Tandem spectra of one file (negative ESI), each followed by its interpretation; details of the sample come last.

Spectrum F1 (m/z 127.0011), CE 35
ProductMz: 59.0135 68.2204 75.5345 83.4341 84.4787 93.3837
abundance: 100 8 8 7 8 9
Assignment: Composition C3H4NaO4-; not identified further. Another ion of the same compound would help confirm this. RT 8.8 min.
Annotated peaks: 59.0135: C2H3O2-

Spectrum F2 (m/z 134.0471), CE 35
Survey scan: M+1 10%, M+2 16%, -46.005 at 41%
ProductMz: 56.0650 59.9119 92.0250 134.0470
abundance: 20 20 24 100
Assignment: Composition C5H4N5-; not identified further. RT 8.8 min.

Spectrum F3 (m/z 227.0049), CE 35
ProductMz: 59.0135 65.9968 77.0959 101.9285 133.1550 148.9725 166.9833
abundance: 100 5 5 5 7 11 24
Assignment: Candidate ion formulas, none certain: C6H11O5S2-, score 0.17. The spectrum may be mixed. RT 8.9 min.

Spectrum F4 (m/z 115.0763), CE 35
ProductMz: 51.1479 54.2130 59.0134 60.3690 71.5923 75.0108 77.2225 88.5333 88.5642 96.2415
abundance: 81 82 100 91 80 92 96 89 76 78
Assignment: Composition C6H11O2-; not identified further. This scan alone may not settle the call. Some main peaks are unassigned, so the spectrum may be mixed. The spectrum may be mixed. RT 8.9 min.

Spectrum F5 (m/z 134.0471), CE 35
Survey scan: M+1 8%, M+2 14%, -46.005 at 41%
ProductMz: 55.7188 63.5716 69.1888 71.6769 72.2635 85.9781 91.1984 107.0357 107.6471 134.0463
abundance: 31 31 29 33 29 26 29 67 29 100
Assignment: Composition C5H4N5-; not identified further. This scan alone may not settle the call. Some main peaks are unassigned, so the spectrum may be mixed. RT 8.8 min.

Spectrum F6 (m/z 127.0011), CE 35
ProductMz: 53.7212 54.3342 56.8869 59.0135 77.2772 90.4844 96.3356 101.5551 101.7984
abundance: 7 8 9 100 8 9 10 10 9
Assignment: C3H4NaO4-; most likely C3H6O4 as [M+Na-2H]-. No structure assigned. Another ion of the same compound would help confirm this. RT 9.0 min.
Annotated peaks: 59.0135: C2H3O2-

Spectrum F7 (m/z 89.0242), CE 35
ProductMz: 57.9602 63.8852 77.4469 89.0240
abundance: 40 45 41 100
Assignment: Composition C3H5O3-; not identified further. This scan alone may not settle the call. RT 8.7 min.

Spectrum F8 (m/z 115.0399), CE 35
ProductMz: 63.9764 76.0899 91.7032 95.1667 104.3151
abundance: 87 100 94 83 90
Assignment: Composition C5H7O3-; not identified further. This scan alone may not settle the call. Some main peaks are unassigned, so the spectrum may be mixed. The spectrum may be mixed. RT 8.7 min.

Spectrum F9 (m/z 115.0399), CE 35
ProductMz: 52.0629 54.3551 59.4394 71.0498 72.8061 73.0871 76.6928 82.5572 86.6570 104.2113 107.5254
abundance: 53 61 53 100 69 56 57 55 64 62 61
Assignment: C5H7O3-; most likely C5H8O3 as [M-H]-. No structure assigned. Some main peaks are unassigned, so the spectrum may be mixed. The spectrum may be mixed. RT 8.9 min.

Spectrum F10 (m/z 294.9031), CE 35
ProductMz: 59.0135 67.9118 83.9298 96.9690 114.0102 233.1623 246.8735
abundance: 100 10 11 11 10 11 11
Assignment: Likely salt cluster ion: C4H6O8ClK2-. This scan alone may not settle the call. The spectrum may be mixed. RT 8.9 min.

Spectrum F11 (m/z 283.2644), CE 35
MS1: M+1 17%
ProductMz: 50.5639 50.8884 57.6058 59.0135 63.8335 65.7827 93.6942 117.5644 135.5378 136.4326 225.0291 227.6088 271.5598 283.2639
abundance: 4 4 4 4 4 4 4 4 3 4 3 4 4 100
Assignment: Composition C18H35O2-; not identified further. This scan alone may not settle the call. RT 8.8 min.

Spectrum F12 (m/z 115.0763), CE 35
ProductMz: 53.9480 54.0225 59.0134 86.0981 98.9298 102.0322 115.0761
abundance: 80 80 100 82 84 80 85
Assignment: Best ion formula, uncertain: C6H11O2-. Some main peaks are unassigned, so the spectrum may be mixed. The spectrum may be mixed. RT 8.8 min.

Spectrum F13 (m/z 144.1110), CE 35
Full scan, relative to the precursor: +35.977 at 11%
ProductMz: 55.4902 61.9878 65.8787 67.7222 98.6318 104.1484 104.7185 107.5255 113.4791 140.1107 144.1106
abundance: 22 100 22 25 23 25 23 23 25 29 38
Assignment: Best ion formula, uncertain: C8H15O2-. The selected precursor is its M+1 isotope peak. RT 8.9 min.

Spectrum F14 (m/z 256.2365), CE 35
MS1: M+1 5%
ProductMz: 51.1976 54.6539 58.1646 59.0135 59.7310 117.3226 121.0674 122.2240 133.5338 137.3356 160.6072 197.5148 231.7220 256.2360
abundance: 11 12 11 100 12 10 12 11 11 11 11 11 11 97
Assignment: Composition C16H31O2-; not identified further. The selected precursor is its M+1 isotope peak. RT 8.7 min.

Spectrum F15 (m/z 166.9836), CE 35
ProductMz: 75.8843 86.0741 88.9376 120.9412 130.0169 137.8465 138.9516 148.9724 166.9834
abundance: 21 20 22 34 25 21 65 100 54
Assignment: Likely inorganic or metal-containing ion. This scan alone may not settle the call. RT 8.7 min.

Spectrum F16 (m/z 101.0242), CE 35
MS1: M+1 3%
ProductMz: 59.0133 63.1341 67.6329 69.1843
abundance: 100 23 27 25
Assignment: C4H5O3-; most likely C4H6O3 as [M-H]-. No structure assigned. This scan alone may not settle the call. RT 8.9 min.
Annotated peaks: 59.0133: C2H3O2-
Candidates for C4H6O3 [M-H]-, with the chance of each: 18% Acetic anhydride, CC(=O)OC(C)=O; 15% 3,4-dihydroxybut-3-en-2-one, CC(=O)C(O)=CO; 3% Methyl pyruvate, COC(=O)C(C)=O; 64% not listed

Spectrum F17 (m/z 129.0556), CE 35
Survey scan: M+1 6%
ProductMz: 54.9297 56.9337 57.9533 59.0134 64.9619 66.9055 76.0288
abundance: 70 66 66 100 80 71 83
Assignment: Best ion formula, uncertain: C6H9O3-. Some main peaks are unassigned, so the spectrum may be mixed. RT 9.0 min.

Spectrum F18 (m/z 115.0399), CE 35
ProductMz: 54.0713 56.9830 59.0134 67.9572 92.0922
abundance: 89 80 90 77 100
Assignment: Best ion formula, uncertain: C5H7O3-. Some main peaks are unassigned, so the spectrum may be mixed. The spectrum may be mixed. RT 8.8 min.

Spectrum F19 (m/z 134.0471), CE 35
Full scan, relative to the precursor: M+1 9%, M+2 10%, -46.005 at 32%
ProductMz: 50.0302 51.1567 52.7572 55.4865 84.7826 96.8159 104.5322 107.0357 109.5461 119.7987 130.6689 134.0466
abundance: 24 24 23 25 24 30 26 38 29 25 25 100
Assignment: Composition C5H4N5-; not identified further. Some main peaks are unassigned, so the spectrum may be mixed. RT 8.9 min.

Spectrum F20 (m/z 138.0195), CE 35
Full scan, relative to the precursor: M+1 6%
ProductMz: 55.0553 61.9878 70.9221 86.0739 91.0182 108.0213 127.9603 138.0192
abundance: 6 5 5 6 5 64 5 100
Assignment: Composition C6H4NO3-; not identified further. RT 8.8 min.

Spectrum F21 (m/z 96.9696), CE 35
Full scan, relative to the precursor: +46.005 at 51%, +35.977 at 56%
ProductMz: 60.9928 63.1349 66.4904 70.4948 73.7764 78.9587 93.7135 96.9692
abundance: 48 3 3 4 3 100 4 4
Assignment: Best ion formula, uncertain: CH2ClO3-. This scan alone may not settle the call. RT 8.8 min.
Annotated peaks: 96.9692: CH2ClO3- (precursor); 78.9587: CClO2-; 60.9928: CHO3-

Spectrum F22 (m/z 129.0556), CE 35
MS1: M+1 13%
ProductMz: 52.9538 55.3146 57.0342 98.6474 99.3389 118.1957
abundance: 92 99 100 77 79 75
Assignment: Composition C6H9O3-; not identified further. This scan alone may not settle the call. Some main peaks are unassigned, so the spectrum may be mixed. RT 8.9 min.

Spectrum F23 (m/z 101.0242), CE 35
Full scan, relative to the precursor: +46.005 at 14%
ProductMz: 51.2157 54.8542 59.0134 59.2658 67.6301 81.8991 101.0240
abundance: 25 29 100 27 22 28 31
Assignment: Composition C4H5O3-; not identified further. This scan alone may not settle the call. Some main peaks are unassigned, so the spectrum may be mixed. RT 8.8 min.

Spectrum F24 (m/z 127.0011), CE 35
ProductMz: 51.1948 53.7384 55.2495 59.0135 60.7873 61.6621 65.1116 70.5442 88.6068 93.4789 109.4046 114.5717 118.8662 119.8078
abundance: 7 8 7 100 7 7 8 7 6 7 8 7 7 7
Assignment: Composition C3H4NaO4-; not identified further. Another ion of the same compound would help confirm this. RT 8.9 min.
Annotated peaks: 59.0135: C2H3O2-

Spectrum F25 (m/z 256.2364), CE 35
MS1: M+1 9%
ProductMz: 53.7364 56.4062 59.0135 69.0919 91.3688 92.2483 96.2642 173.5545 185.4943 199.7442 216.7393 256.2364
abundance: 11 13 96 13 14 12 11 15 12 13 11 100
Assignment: Composition C16H31O2-; not identified further. The selected precursor is its M+1 isotope peak. RT 8.8 min.

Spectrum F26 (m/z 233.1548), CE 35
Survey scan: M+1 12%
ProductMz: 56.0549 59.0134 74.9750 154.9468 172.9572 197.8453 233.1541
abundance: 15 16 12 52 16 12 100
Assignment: Composition C15H21O2-; not identified further. This scan alone may not settle the call. RT 8.9 min.

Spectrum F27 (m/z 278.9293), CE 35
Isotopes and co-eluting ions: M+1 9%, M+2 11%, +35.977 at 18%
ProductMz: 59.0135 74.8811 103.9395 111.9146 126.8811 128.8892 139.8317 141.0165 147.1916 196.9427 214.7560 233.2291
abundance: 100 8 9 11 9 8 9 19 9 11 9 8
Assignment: Likely salt cluster ion: C4H6O8ClNaK-. This scan alone may not settle the call. RT 8.8 min.

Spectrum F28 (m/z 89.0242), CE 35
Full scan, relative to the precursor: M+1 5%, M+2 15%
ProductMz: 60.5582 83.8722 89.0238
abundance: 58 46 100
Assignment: Composition C3H5O3-; not identified further. This scan alone may not settle the call. Some main peaks are unassigned, so the spectrum may be mixed. RT 8.9 min.

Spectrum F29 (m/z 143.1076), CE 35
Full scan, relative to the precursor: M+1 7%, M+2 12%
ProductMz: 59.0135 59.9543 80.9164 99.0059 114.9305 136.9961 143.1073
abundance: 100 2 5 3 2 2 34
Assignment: C8H15O2-; most likely C8H16O2 as [M-H]-. No structure assigned. RT 8.8 min.
Annotated peaks: 143.1073: C8H15O2- (precursor); 59.0135: C2H3O2-
Candidates for C8H16O2 [M-H]-, with the chance of each: 33% octanoate, CCCCCCCC(=O)O; 4% Hexyl acetate, CCCCCCOC(C)=O; 63% not listed

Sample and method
Sample origin: Vibrio cholerae
Instrument: Thermo Fusion Orbitrap
Sample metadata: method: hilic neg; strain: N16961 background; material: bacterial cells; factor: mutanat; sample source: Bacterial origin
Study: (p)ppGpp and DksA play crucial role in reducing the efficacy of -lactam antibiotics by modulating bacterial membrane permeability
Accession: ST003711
